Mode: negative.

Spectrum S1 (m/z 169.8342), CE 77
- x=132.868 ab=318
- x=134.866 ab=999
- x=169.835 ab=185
Likely inorganic or metal-containing ion. A better scan would help confirm this. It comes off at 1185 s.

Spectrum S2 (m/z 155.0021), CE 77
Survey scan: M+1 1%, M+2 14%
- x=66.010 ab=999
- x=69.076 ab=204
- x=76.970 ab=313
The ion is C3H7O5S-. A better scan would help confirm this. It comes off at 1185 s.

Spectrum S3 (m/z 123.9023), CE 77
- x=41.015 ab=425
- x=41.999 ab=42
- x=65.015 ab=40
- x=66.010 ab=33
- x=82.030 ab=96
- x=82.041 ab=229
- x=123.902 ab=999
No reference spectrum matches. No formula scored well. The spectrum may be mixed. It comes off at 1185 s.

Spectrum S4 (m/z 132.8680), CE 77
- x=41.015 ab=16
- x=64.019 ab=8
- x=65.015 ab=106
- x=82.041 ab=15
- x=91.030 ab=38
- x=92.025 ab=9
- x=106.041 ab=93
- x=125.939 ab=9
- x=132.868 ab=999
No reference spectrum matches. No formula scored well. It comes off at 1185 s.

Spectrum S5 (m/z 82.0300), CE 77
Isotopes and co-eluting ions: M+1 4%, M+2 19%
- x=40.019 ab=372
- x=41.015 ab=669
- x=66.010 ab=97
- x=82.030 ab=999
The ion is C4H4NO-. May be an in-source fragment. It comes off at 1186 s.

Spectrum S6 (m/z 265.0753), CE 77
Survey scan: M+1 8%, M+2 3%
- x=59.014 ab=999 assignment=C2H3O2-
- x=79.958 ab=149
- x=85.030 ab=102 assignment=C4H5O2-
- x=96.960 ab=219 assignment=HO4S-
- x=149.977 ab=54
- x=157.892 ab=72
The ion is C10H17O6S-. A better scan would help confirm this. It comes off at 1186 s.

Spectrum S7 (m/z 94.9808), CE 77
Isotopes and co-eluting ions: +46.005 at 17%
- x=41.999 ab=67
- x=50.004 ab=55
- x=68.015 ab=59
- x=76.970 ab=999 assignment=CHO2S-
- x=94.981 ab=409 assignment=precursor
The ion is CH3O3S-. A better scan would help confirm this. It comes off at 1186 s.
Possible structures for CH4O3S [M-H]- (probability): Methanesulfonic acid, CS(=O)(=O)O (0.23); C=S(=O)(O)O (0.05); hydroxymethanesulfinic acid, O=S(O)CO (0.03); not listed (0.69)

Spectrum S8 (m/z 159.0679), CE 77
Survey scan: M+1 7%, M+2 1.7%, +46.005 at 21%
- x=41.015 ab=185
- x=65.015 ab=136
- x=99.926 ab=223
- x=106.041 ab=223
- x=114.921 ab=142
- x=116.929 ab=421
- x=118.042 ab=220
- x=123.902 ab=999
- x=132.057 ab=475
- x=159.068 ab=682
The ion is C8H7N4-. A better scan would help confirm this. It comes off at 1187 s.

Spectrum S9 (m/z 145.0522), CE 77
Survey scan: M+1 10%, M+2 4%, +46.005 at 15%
- x=51.069 ab=64
- x=65.015 ab=95 assignment=C3HN2-
- x=77.015 ab=148 assignment=C4HN2-
- x=91.030 ab=71 assignment=C5H3N2-
- x=118.041 ab=999 assignment=C6H4N3-
- x=145.052 ab=445 assignment=precursor
Ion C7H5N4-, likely [M-H]- of C7H6N4; structure open. A better scan would help confirm this. It comes off at 1187 s.

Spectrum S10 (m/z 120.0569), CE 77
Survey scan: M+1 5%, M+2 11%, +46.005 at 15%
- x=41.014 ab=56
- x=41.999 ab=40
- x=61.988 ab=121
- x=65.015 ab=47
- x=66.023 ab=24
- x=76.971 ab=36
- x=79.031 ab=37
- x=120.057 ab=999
The ion is C6H6N3-. It comes off at 1187 s.

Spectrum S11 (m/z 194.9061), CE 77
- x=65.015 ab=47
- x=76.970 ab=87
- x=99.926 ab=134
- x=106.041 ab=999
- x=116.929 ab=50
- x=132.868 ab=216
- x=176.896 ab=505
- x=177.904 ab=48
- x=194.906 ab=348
Likely inorganic or metal-containing ion. The spectrum may be mixed. It comes off at 1187 s.

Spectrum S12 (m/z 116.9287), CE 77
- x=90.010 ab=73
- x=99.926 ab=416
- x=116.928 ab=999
Likely inorganic or metal-containing ion. It comes off at 1188 s.

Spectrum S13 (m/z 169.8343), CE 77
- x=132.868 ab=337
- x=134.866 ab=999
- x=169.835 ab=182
Likely inorganic or metal-containing ion. A better scan would help confirm this. It comes off at 1188 s.

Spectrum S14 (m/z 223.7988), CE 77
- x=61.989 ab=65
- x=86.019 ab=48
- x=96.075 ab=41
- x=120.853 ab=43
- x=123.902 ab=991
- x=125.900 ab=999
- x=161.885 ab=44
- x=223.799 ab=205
Likely inorganic or metal-containing ion. It comes off at 1188 s.

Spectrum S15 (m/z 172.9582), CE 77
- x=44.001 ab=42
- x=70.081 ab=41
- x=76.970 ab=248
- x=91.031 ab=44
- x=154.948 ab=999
Likely inorganic or metal-containing ion. A better scan would help confirm this. The spectrum may be mixed. It comes off at 1188 s.

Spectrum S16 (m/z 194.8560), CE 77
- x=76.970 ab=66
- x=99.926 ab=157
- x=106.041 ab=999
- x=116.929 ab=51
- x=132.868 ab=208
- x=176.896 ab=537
Likely inorganic or metal-containing ion. The spectrum may be mixed. It comes off at 1188 s.

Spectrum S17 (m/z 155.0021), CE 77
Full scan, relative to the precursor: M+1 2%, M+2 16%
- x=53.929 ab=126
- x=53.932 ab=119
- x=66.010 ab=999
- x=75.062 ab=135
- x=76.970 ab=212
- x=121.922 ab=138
Best ion formula, uncertain: C3H7O5S-. A better scan would help confirm this. Some main peaks are unassigned, so the spectrum may be mixed. It comes off at 1189 s.

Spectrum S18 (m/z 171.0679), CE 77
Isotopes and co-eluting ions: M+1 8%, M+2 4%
- x=40.049 ab=141
- x=65.015 ab=291 assignment=C3HN2-
- x=89.015 ab=233
- x=144.057 ab=441 assignment=C8H6N3-
- x=171.068 ab=999 assignment=precursor
Ion C9H7N4-, likely [M-H]- of C9H8N4; structure open. It comes off at 1189 s.

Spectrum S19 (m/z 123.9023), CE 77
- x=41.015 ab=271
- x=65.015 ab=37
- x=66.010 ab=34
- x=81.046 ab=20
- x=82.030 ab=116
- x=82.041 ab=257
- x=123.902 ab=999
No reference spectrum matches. No formula scored well. The spectrum may be mixed. It comes off at 1189 s.

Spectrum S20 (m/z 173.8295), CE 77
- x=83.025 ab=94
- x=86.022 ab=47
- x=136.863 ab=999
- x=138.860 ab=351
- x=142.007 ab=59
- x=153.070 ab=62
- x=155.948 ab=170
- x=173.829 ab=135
Likely inorganic or metal-containing ion. It comes off at 1189 s.

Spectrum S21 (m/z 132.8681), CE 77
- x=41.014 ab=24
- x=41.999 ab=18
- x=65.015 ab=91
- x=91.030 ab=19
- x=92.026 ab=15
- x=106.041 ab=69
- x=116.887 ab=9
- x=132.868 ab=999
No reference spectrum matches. No formula scored well. It comes off at 1189 s.

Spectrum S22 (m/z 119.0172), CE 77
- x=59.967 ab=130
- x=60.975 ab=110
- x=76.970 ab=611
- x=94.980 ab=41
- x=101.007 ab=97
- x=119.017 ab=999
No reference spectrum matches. No formula scored well. Neutral losses: C3H6 to 76.970. The spectrum may be mixed. It comes off at 1189 s.

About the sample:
MS platform: Thermo Orbitrap Exploris 240
Preparation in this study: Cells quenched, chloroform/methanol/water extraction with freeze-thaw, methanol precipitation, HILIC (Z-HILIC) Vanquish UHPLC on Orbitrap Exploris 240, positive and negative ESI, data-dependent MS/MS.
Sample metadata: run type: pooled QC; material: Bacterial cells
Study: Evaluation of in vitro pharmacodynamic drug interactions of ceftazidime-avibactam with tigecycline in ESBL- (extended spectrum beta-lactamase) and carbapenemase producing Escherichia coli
